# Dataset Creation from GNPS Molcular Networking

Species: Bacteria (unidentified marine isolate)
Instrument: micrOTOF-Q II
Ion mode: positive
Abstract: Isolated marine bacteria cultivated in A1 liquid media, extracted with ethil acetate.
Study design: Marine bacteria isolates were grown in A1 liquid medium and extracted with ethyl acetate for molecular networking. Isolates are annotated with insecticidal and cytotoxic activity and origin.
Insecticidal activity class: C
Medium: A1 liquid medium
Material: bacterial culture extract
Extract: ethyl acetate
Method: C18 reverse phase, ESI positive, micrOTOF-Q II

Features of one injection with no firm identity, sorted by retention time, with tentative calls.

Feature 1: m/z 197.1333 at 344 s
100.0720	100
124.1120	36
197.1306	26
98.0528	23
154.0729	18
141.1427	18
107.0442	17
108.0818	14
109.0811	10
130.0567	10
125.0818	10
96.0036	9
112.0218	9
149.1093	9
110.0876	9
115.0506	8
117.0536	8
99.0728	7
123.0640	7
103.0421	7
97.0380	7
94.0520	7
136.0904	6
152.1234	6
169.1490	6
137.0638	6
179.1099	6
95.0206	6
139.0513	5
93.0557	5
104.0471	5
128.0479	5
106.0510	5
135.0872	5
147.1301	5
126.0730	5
Unknown.

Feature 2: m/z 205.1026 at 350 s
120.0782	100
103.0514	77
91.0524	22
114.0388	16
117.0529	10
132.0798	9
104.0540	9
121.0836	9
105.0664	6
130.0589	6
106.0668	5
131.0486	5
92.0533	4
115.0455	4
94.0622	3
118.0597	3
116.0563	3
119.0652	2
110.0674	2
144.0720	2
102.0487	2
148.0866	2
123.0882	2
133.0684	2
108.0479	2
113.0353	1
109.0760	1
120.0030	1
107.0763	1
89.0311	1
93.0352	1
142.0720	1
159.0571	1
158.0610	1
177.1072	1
Mass differences fit C3H9NO2 to 114.0388.

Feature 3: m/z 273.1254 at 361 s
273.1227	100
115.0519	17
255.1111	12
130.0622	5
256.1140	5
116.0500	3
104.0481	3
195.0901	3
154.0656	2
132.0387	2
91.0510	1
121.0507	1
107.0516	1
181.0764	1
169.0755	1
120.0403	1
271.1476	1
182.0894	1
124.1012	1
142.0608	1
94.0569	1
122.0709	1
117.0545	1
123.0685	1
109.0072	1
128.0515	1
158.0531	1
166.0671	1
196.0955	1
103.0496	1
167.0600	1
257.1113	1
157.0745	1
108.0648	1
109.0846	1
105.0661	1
By mass alone: 154.0656 C11H8N+, 116.0500 C8H6N+.

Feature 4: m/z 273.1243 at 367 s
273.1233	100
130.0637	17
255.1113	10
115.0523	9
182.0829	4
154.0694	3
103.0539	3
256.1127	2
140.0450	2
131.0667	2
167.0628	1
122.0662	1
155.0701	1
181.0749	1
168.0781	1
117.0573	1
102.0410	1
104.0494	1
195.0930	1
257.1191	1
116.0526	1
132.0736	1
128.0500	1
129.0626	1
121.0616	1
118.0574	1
Mass differences fit H2O to 255.1113. By mass alone: 103.0539 C8H7+.

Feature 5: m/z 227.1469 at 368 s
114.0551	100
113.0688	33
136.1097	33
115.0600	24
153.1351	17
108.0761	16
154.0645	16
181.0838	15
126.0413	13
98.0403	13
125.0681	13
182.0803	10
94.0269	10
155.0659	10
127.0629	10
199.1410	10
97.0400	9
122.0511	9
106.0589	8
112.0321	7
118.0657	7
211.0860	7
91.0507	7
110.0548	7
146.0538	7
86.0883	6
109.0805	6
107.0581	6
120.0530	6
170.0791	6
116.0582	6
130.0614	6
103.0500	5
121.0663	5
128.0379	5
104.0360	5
Unknown.

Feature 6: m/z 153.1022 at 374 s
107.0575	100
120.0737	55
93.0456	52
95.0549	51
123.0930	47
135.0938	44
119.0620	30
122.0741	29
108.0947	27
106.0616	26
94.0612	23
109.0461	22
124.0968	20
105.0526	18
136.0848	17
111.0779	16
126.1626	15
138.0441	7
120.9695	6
Likely formula C8H12N2O ([M+H]+, ion C8H13N2O+). Some main peaks are unassigned, so the spectrum may be mixed.

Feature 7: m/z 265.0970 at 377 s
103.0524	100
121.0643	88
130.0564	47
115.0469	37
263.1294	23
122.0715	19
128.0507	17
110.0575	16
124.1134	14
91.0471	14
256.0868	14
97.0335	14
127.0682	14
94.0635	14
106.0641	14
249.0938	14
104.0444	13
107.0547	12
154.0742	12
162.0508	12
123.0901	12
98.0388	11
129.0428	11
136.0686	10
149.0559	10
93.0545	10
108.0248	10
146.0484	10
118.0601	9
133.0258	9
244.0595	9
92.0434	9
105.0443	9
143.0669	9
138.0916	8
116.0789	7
By mass alone: 138.0916 C8H12NO+, 106.0641 C7H8N+.

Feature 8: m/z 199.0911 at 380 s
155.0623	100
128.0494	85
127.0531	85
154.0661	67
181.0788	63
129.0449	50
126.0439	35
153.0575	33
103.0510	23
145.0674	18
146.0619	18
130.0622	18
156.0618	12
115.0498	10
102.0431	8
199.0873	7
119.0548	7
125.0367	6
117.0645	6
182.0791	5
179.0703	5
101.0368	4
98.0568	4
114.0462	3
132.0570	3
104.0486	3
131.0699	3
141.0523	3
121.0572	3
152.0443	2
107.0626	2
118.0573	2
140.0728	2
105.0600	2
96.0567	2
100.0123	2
Mass differences fit H2O to 181.0788.

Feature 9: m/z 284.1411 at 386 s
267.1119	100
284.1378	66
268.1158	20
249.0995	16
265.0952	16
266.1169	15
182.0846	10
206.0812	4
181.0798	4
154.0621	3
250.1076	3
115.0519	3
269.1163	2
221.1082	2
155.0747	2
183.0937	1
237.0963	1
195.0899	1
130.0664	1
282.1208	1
Reads as metal adduct ion.

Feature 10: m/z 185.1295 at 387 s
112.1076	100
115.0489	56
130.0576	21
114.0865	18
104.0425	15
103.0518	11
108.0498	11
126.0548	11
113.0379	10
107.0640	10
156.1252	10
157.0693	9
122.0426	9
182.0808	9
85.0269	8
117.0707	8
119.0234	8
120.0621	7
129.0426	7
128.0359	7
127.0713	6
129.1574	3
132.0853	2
Mass differences fit C3H9N to 126.0548.

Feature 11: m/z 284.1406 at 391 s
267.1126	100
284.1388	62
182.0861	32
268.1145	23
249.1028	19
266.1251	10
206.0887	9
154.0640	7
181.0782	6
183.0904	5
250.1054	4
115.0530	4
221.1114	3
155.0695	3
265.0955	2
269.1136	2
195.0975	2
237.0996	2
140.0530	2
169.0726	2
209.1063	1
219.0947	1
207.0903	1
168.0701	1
Reads as metal adduct ion.

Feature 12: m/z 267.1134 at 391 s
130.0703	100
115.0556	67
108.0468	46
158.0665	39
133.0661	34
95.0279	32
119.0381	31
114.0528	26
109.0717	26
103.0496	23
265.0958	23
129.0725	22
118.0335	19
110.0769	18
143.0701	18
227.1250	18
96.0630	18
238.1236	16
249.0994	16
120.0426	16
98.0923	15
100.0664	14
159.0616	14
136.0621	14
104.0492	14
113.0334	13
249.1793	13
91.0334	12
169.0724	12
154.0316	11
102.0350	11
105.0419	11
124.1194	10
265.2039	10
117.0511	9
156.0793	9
By mass alone: 113.0334 C4H5N2O2+, 104.0492 C7H6N+.

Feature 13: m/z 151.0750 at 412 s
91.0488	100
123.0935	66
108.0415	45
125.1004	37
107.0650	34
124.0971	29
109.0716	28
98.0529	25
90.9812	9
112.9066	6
Best ion formula, uncertain: C9H11O2+. Some main peaks are unassigned, so the spectrum may be mixed.

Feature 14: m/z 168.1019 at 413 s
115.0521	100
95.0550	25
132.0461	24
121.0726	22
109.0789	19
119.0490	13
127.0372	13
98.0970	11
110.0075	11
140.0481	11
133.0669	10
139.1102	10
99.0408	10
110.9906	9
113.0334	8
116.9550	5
Best ion formula, uncertain: C9H14NO2+. Some main peaks are unassigned, so the spectrum may be mixed.

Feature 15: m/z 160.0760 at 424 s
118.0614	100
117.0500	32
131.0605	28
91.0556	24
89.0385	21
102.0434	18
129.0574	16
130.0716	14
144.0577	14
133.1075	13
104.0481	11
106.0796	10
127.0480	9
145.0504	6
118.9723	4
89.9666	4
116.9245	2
Best ion formula, uncertain: C10H10NO+. Some main peaks are unassigned, so the spectrum may be mixed.

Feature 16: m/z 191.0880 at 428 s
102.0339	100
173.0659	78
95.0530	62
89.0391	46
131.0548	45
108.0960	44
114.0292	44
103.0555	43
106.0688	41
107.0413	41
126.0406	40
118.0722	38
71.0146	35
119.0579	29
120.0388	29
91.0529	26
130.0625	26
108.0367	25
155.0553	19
By mass alone: 89.0391 C7H5+.
